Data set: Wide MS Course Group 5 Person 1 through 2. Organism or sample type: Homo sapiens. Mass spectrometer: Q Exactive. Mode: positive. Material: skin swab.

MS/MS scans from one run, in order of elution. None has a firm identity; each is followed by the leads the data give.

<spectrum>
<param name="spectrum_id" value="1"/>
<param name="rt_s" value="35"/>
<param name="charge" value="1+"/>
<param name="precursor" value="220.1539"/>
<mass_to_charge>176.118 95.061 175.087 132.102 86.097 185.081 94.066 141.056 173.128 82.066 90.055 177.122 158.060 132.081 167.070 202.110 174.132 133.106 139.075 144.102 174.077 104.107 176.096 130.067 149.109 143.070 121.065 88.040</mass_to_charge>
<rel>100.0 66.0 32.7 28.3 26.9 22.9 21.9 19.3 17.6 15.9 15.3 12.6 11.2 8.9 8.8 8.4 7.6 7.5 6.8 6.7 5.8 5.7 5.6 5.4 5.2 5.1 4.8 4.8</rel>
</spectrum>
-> Tentative composition C10H22NO4+. Another ion of the same compound would help confirm this. Much of the strong signal is not assigned to this ion.

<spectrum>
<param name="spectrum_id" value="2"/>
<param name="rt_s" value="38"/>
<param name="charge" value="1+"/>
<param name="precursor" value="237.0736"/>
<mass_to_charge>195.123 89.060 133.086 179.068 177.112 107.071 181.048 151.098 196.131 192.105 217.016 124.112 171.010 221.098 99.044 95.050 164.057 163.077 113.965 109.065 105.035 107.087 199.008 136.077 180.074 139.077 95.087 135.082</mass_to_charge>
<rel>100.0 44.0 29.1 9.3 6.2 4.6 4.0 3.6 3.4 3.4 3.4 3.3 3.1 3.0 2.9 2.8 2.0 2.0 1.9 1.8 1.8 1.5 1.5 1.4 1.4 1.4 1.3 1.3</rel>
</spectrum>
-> Tentative composition C10H14NaO5+. Another ion of the same compound would help confirm this. Much of the strong signal is not assigned to this ion.

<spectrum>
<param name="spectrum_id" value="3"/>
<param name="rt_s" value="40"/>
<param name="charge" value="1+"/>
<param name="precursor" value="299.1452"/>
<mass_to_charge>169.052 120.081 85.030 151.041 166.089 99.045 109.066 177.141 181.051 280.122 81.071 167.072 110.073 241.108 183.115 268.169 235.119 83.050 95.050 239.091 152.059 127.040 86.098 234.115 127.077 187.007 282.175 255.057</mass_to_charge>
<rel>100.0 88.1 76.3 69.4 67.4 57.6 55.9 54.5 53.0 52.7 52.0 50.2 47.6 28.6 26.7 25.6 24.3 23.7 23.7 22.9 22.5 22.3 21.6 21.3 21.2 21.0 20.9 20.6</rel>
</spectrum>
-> Formula: undetermined. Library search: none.

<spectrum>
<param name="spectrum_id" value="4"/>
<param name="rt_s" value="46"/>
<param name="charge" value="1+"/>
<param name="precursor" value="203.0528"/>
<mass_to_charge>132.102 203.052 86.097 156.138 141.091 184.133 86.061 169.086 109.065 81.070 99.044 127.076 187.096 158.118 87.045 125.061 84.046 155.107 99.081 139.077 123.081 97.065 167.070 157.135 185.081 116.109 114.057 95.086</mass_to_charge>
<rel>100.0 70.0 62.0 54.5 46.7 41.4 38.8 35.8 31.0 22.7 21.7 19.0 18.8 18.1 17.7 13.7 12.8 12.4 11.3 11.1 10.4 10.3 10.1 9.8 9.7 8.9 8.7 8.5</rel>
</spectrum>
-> Low-mass fragments fit 87.045 C4H7O2+. Formula: undetermined. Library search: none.

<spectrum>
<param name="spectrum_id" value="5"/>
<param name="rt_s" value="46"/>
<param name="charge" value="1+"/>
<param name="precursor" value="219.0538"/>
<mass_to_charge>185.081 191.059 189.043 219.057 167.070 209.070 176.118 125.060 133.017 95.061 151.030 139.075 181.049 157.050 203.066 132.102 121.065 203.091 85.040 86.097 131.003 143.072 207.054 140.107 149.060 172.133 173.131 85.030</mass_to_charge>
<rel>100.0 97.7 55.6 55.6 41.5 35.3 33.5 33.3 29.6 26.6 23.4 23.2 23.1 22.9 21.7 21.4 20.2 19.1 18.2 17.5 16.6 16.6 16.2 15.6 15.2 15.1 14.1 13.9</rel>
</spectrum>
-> Neutral losses: CO to 191.059, CH2O to 189.043. Low-mass fragments fit 125.060 C7H9O2+, 95.061 C5H7N2+, 86.097 C5H12N+, 85.040 C3H5N2O+. Formula: undetermined. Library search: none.

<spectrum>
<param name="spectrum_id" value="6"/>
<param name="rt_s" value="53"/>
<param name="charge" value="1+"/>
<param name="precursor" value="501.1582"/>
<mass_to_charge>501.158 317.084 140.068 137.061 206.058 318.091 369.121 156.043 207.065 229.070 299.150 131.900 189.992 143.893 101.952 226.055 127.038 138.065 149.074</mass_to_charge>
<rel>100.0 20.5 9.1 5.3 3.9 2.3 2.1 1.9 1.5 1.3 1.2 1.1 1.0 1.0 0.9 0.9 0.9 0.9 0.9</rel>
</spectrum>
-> Tentative composition C20H30NaO13+. This spectrum alone may not be enough to confirm it. Confidence 0.63.
Annotated peaks: m/z 127.038 C6H7O3+ | m/z 206.058 C11H10O4+• | m/z 207.065 C11H11O4+ | m/z 317.084 C11H18NaO9+ | m/z 501.158 precursor

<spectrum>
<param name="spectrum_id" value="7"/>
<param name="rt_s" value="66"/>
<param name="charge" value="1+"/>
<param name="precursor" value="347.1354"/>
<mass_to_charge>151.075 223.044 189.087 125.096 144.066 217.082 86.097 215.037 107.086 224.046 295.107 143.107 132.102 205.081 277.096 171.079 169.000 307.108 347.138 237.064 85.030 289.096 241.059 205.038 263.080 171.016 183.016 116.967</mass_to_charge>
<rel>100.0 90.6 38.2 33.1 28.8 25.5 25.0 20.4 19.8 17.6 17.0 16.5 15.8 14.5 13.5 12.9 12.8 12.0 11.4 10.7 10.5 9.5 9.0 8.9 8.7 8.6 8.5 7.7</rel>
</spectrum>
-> Low-mass fragments fit 144.066 C6H10NO3+, 143.107 C8H15O2+, 132.102 C6H14NO2+, 107.086 C8H11+, 86.097 C5H12N+. Formula: undetermined. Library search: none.

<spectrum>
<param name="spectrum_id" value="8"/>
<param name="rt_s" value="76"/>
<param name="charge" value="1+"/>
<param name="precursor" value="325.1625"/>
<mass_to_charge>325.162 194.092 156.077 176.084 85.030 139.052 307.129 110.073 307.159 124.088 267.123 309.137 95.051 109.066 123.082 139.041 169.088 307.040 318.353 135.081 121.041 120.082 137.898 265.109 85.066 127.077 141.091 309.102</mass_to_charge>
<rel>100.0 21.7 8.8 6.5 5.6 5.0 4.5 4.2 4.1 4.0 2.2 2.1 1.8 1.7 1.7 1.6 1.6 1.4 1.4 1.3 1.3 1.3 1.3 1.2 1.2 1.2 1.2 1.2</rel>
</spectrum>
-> Low-mass fragments fit 156.077 C6H10N3O2+, 141.091 C8H13O2+, 135.081 C9H11O+. Formula: undetermined. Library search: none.

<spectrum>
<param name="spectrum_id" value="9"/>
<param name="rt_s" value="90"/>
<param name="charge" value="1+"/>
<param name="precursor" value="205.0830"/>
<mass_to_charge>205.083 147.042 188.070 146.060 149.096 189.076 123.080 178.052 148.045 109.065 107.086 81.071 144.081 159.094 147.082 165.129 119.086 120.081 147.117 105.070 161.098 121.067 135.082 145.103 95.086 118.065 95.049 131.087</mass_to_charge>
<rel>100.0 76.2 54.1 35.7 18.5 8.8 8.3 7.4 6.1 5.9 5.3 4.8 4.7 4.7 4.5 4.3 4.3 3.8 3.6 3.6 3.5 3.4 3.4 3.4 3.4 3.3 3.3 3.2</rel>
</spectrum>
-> Tentative composition C10H14NaO3+. Confidence 0.58.
Annotated peaks: m/z 81.071 C6H9+ | m/z 95.049 C6H7O+ | m/z 95.086 C7H11+ | m/z 105.070 C8H9+ | m/z 107.086 C8H11+ (loss of C2H3NaO3) | m/z 109.065 C7H9O+ (loss of C3H5NaO2) | m/z 119.086 C9H11+ (loss of CH3NaO3) | m/z 147.042 C7H8NaO2+ (loss of C3H6O) | m/z 205.083 precursor

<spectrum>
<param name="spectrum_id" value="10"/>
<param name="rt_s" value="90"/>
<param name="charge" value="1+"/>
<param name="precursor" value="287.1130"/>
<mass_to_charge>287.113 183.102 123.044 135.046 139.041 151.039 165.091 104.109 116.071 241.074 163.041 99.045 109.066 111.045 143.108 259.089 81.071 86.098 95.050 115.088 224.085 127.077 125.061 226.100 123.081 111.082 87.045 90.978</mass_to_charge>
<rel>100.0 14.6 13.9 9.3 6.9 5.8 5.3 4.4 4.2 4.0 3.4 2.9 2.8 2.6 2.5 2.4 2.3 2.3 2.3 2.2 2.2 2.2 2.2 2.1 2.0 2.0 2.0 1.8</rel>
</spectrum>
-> Neutral losses: C6H10O5 to 125.061, C6H8O6 to 111.082. Low-mass fragments fit 123.044 C7H7O2+, 116.071 C5H10NO2+. Formula: undetermined. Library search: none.

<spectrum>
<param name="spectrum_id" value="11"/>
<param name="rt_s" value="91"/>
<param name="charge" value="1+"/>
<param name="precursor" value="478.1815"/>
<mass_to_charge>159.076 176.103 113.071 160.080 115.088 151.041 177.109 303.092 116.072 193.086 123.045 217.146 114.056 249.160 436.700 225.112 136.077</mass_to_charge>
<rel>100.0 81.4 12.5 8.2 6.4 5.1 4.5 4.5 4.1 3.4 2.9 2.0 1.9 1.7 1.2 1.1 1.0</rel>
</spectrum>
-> Low-mass fragments fit 159.076 C6H11N2O3+, 113.071 C5H9N2O+. Formula: undetermined. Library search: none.

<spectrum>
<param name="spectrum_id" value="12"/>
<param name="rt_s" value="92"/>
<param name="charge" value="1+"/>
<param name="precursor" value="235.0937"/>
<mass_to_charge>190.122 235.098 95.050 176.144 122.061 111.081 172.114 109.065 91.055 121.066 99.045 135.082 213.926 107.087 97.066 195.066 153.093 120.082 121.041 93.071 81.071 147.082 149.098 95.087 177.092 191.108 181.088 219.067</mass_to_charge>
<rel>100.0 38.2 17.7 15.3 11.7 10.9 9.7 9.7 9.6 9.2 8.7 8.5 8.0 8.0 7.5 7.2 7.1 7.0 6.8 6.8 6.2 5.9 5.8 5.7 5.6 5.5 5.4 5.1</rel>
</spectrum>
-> Ion formula C11H16NaO4+; adduct and structure open. Another ion of the same compound would help confirm this. Much of the strong signal is not assigned to this ion.

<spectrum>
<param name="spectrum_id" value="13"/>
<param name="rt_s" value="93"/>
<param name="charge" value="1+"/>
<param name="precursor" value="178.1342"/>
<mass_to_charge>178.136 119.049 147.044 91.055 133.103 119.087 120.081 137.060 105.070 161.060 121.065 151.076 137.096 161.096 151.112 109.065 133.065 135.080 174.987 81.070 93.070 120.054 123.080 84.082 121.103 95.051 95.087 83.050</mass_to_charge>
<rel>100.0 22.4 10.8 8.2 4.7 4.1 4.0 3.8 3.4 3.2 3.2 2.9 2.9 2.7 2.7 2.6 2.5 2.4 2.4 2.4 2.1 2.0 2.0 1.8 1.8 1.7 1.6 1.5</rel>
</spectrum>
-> Low-mass fragments fit 151.112 C10H15O+, 137.096 C9H13O+, 135.080 C9H11O+, 121.065 C8H9O+, 120.081 C8H10N+, 109.065 C7H9O+, 105.070 C8H9+, 93.070 C7H9+, 91.055 C7H7+, 81.070 C6H9+. Formula: undetermined. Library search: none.

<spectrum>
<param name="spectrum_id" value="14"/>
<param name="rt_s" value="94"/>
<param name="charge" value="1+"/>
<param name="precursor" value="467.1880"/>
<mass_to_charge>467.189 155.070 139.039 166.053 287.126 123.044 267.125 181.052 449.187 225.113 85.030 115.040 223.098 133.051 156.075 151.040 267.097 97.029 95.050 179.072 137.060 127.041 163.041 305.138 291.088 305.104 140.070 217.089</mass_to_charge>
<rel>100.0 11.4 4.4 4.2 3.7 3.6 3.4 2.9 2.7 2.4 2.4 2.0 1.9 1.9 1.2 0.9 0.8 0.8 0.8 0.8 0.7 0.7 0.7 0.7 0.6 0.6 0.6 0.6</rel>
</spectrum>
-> Likely formula C21H32O10 ([M+Na]+, ion C21H32NaO10+). Another ion of the same compound would help confirm this. Confidence 0.88.
Annotated peaks: m/z 95.050 C6H7O+ | m/z 97.029 C5H5O2+ | m/z 123.044 C7H7O2+ | m/z 137.060 C8H9O2+ | m/z 139.039 C7H7O3+ | m/z 155.070 C8H11O3+ | m/z 225.113 C12H17O4+ | m/z 287.126 C15H20NaO4+ | m/z 305.138 C17H21O5+ | m/z 467.189 precursor

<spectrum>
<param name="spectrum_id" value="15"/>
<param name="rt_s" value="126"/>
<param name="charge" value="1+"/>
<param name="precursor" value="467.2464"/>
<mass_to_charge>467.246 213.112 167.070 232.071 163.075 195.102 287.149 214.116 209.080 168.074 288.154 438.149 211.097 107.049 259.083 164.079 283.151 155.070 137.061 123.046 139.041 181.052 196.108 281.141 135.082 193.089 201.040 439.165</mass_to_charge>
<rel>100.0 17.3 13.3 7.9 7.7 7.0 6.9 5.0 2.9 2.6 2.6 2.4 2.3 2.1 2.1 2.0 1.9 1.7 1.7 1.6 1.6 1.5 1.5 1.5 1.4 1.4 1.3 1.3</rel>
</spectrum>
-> Low-mass fragments fit 155.070 C8H11O3+, 107.049 C7H7O+. Formula: undetermined. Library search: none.

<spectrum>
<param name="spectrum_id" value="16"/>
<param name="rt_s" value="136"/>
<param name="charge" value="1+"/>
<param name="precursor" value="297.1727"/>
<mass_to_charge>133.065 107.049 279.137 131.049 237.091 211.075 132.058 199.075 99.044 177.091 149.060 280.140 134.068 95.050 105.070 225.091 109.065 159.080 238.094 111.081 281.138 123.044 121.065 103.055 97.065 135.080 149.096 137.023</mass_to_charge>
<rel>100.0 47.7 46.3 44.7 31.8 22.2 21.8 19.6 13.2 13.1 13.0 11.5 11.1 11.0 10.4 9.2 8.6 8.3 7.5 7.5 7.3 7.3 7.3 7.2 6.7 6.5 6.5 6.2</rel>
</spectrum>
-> Low-mass fragments fit 149.096 C10H13O+, 135.080 C9H11O+, 121.065 C8H9O+, 111.081 C7H11O+, 109.065 C7H9O+, 107.049 C7H7O+, 105.070 C8H9+, 103.055 C8H7+, 97.065 C6H9O+, 95.050 C6H7O+. Formula: undetermined. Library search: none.

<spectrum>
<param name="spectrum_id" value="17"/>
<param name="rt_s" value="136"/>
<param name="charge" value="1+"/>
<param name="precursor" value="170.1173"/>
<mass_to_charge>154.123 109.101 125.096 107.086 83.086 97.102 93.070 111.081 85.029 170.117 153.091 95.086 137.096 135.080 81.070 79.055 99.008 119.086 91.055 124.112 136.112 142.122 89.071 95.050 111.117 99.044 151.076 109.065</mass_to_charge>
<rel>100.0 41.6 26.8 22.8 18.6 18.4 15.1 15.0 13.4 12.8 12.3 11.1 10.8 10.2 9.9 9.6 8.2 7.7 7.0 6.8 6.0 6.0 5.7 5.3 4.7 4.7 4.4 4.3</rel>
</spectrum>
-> Ion formula C9H16NO2+; adduct and structure open. Confidence 0.98.
Annotated peaks: m/z 79.055 C6H7+ (loss of C3H9NO2) | m/z 81.070 C6H9+ (loss of C3H7NO2) | m/z 83.086 C6H11+ (loss of C3H5NO2) | m/z 85.029 C4H5O2+ (loss of C5H11N) | m/z 91.055 C7H7+ (loss of C2H9NO2) | m/z 93.070 C7H9+ (loss of C2H7NO2) | m/z 95.050 C6H7O+ (loss of C3H9NO) | m/z 95.086 C7H11+ (loss of C2H5NO2) | m/z 97.102 C7H13+ (loss of C2H3NO2) | m/z 99.044 C5H7O2+ (loss of C4H9N) | m/z 107.086 C8H11+ (loss of CH5NO2) | m/z 109.065 C7H9O+ (loss of C2H7NO) | m/z 109.101 C8H13+ (loss of CH3NO2) | m/z 111.081 C7H11O+ (loss of C2H5NO) | m/z 111.117 C8H15+ (loss of CHNO2) | m/z 124.112 C8H14N+ (loss of CH2O2) | m/z 135.080 C9H11O+ (loss of H2O + NH3) | m/z 142.122 C8H16NO+ (loss of CO) | m/z 153.091 C9H13O2+ (loss of NH3) | m/z 170.117 precursor

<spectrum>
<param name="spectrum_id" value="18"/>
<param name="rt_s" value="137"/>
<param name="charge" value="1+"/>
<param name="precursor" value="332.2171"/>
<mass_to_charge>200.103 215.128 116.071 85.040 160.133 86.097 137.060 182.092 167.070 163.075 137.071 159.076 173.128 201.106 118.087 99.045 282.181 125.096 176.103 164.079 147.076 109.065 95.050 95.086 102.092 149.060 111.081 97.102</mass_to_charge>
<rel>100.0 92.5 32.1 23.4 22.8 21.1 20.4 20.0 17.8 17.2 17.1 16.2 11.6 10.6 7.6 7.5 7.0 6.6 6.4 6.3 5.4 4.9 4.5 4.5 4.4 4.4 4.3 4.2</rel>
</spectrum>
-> Likely formula C15H29N3O5 ([M+H]+, ion C15H30N3O5+). A better scan would help confirm this. Confidence 0.73.
Annotated peaks: m/z 85.040 C3H5N2O+ | m/z 86.097 C5H12N+ | m/z 95.050 C6H7O+ | m/z 95.086 C7H11+ | m/z 97.102 C7H13+ | m/z 99.045 C5H7O2+ | m/z 102.092 C5H12NO+ | m/z 109.065 C7H9O+ | m/z 111.081 C7H11O+ | m/z 116.071 C5H10NO2+ | m/z 118.087 C5H12NO2+ | m/z 137.060 C8H9O2+ | m/z 137.071 C7H9N2O+ | m/z 147.076 C5H11N2O3+ | m/z 149.060 C9H9O2+ | m/z 159.076 C6H11N2O3+ | m/z 160.133 C8H18NO2+ | m/z 163.075 C10H11O2+ | m/z 167.070 C9H11O3+ | m/z 173.128 C8H17N2O2+ | m/z 176.103 C6H14N3O3+ | m/z 182.092 C8H12N3O2+ | m/z 200.103 C8H14N3O3+ | m/z 215.128 C11H19O4+ | m/z 282.181 C14H24N3O3+ (loss of CH6O2)

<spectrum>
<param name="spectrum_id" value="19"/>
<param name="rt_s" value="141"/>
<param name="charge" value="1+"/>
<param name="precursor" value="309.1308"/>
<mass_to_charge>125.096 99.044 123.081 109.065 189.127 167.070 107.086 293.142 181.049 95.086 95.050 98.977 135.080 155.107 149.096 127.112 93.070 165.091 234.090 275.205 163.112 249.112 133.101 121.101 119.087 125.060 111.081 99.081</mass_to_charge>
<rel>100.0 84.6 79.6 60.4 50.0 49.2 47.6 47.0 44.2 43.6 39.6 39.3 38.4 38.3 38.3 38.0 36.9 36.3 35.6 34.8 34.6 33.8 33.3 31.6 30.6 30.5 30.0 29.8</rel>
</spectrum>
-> Low-mass fragments fit 163.112 C11H15O+, 155.107 C9H15O2+, 149.096 C10H13O+, 135.080 C9H11O+, 133.101 C10H13+, 127.112 C8H15O+, 125.060 C7H9O2+, 121.101 C9H13+, 111.081 C7H11O+, 109.065 C7H9O+, 107.086 C8H11+, 99.081 C6H11O+, 99.044 C5H7O2+, 95.086 C7H11+, 95.050 C6H7O+, 93.070 C7H9+. Formula: undetermined. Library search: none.
